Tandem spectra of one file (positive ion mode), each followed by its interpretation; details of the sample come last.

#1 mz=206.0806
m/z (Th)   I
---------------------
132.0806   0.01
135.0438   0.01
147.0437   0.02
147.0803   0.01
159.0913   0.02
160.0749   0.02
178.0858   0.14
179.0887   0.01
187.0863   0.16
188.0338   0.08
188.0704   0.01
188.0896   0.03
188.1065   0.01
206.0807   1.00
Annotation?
Best ion formula, uncertain: C11H12NO3+. Retention 162 s.

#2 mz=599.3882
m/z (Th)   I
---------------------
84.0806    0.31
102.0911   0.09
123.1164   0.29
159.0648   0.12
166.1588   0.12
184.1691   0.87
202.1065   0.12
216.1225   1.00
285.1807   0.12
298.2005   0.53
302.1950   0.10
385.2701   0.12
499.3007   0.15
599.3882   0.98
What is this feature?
Best ion formula, uncertain: C31H55N2O9+. Retention 163 s.
Peaks: 84.0806 C5H10N+; 102.0911 C5H12NO+; 123.1164 C9H15+; 159.0648 C7H11O4+; 166.1588 C11H20N+; 184.1691 C11H22NO+; 202.1065 C9H16NO4+; 216.1225 C10H18NO4+; 285.1807 C14H25N2O4+; 298.2005 C16H28NO4+; 302.1950 C15H28NO5+; 385.2701 C20H37N2O5+; 499.3007 C25H43N2O8+; 599.3882 C31H55N2O9+ (precursor)

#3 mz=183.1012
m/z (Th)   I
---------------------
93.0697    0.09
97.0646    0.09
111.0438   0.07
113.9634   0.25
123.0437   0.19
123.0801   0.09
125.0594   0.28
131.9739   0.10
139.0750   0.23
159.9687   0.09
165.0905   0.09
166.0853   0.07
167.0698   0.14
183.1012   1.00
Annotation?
C10H15O3+; most likely C10H14O3 as [M+H]+. No structure assigned. Retention 163 s.
Possible structures for C10H14O3 [M+H]+ (probability): 10% Ramulosin, CC1CC2CCCC(O)=C2C(=O)O1; 90% other
Peaks: 93.0697 C7H9+ loss of C3H6O3; 97.0646 C6H9O+ loss of C4H6O2; 111.0438 C6H7O2+ loss of C4H8O; 123.0437 C7H7O2+ loss of C3H8O; 123.0801 C8H11O+ loss of C2H4O2; 125.0594 C7H9O2+ loss of C3H6O; 139.0750 C8H11O2+ loss of C2H4O; 165.0905 C10H13O2+ loss of H2O; 167.0698 C9H11O3+ loss of CH4; 183.1012 C10H15O3+ (precursor)

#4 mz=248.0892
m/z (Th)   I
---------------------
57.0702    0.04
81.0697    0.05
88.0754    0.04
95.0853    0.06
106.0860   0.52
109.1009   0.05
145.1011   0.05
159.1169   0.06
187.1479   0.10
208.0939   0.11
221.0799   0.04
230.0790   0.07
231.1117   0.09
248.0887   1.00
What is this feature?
Best ion formula, uncertain: C11H15NNaO4+. Retention 164 s.
Peaks: 57.0702 C4H9+; 81.0697 C6H9+; 88.0754 C4H10NO+; 95.0853 C7H11+; 106.0860 C4H12NO2+; 109.1009 C8H13+; 230.0790 C11H13NNaO3+ loss of H2O; 248.0887 C11H15NNaO4+ (precursor)

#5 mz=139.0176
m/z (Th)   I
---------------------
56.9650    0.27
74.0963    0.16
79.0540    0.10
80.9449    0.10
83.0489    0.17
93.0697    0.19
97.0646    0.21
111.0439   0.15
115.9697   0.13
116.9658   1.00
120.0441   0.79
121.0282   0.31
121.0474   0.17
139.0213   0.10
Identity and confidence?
No annotation. Retention 164 s.

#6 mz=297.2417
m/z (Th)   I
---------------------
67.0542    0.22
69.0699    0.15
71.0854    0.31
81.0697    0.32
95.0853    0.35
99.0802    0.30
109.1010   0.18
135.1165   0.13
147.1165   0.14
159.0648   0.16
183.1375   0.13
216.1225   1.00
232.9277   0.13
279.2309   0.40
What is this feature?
Composition C18H33O3+; not identified further. Retention 165 s.
Peaks: 67.0542 C5H7+; 69.0699 C5H9+; 71.0854 C5H11+; 81.0697 C6H9+; 95.0853 C7H11+; 99.0802 C6H11O+; 109.1010 C8H13+; 135.1165 C10H15+; 147.1165 C11H15+; 183.1375 C11H19O2+; 279.2309 C18H31O2+ loss of H2O

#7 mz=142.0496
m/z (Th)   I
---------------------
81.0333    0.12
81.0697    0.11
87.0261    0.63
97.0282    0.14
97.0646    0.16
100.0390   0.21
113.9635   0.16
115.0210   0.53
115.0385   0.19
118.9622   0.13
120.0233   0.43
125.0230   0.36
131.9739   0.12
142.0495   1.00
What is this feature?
Composition C6H8NO3+; not identified further. A better scan would help confirm this. Retention 166 s.

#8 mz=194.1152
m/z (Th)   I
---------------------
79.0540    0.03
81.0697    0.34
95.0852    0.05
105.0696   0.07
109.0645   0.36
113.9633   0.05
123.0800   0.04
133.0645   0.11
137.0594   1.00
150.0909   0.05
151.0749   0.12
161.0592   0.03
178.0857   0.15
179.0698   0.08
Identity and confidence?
By mass alone: 150.0909 C9H12NO+, 81.0697 C6H9+. Retention 166 s.

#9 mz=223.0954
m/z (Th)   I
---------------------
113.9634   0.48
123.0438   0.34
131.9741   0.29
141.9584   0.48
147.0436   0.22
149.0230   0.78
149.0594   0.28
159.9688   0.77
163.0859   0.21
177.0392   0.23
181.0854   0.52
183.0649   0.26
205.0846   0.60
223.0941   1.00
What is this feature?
Mass differences fit H2O to 205.0846, C2H2O to 181.0854. By mass alone: 123.0438 C7H7O2+. Retention 169 s.

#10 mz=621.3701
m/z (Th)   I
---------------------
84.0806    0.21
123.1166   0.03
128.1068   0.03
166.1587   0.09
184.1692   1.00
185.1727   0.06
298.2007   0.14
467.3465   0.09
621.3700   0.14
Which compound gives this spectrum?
By mass alone: 166.1587 C11H20N+, 84.0806 C5H10N+. Retention 169 s.

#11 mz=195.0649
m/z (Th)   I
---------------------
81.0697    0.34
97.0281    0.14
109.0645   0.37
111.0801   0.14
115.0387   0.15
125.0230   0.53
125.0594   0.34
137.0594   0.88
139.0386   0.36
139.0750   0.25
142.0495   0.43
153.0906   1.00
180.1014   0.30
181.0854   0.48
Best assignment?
C10H11O4+; most likely C10H10O4 as [M+H]+. No structure assigned. Retention 169 s.
Peaks: 81.0697 C6H9+; 97.0281 C5H5O2+ loss of C5H6O2; 109.0645 C7H9O+ loss of C3H2O3; 111.0801 C7H11O+ loss of C3O3; 115.0387 C5H7O3+ loss of C5H4O; 125.0230 C6H5O3+ loss of C4H6O; 125.0594 C7H9O2+ loss of C3H2O2; 137.0594 C8H9O2+ loss of C2H2O2; 139.0386 C7H7O3+ loss of C3H4O; 139.0750 C8H11O2+ loss of C2O2

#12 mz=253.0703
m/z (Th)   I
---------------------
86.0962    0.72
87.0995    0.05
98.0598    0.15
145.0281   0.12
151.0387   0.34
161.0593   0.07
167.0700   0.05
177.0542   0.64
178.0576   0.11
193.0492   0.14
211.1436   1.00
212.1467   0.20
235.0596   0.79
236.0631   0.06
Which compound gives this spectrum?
Mass differences fit H2O to 235.0596, C2H4O2 to 193.0492. By mass alone: 167.0700 C9H11O3+, 98.0598 C5H8NO+. Retention 170 s.

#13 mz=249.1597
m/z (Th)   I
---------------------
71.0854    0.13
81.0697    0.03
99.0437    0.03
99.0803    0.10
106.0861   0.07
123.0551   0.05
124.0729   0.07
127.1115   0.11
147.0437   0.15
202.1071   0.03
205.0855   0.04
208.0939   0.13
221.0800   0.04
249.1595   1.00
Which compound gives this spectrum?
By mass alone: 127.1115 C8H15O+, 123.0551 C6H7N2O+, 99.0803 C6H11O+, 99.0437 C5H7O2+, 81.0697 C6H9+, 71.0854 C5H11+. Retention 170 s.

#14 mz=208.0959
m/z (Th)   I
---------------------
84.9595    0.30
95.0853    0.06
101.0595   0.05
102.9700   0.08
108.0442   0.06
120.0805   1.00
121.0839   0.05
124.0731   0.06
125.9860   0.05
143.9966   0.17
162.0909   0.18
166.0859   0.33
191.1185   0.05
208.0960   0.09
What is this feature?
Likely N-acetylphenylalanine, CC(=O)NC(Cc1ccccc1)C(=O)O (C11H13NO3, [M+H]+). Likely class: Carboxylic acids and derivatives. Retention 172 s.
Possible structures for C11H13NO3 [M+H]+ (probability): 90% N-acetylphenylalanine, CC(=O)NC(Cc1ccccc1)C(=O)O; 10% other
Peaks: 95.0853 C7H11+; 101.0595 C5H9O2+; 108.0442 C6H6NO+; 120.0805 C8H10N+ phenylalanine immonium; 162.0909 C10H12NO+ loss of CH2O2; 166.0859 C9H12NO2+ loss of C2H2O; 208.0960 C11H14NO3+ (precursor)

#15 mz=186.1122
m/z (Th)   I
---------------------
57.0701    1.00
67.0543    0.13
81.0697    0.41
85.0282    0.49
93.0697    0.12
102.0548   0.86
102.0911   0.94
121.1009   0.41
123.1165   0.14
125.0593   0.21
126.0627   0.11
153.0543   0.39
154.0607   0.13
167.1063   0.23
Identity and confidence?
C9H16NO3+; most likely C9H15NO3 as [M+H]+. No structure assigned. Retention 172 s.
Possible structures for C9H15NO3 [M+H]+ (probability): 7% CC(=O)CC(=O)NC(=O)CC(C)C (in silico); 6% 2-methyl-N-(3-oxobutanoyl)butanamide, CCC(C)C(=O)NC(=O)CC(C)=O; 4% N-(3-oxobutanoyl)pentanamide, CCCCC(=O)NC(=O)CC(C)=O; 83% other
Peaks: 57.0701 C4H9+; 67.0543 C5H7+; 81.0697 C6H9+; 85.0282 C4H5O2+; 93.0697 C7H9+ loss of C2H7NO3; 102.0548 C4H8NO2+ loss of C5H8O; 102.0911 C5H12NO+ loss of C4H4O2; 125.0593 C7H9O2+ loss of C2H7NO

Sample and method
Instrument: Q Exactive
Method: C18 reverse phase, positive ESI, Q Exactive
Run type: blank
Study: Chemical and Genetic Fungal Diversity
Repository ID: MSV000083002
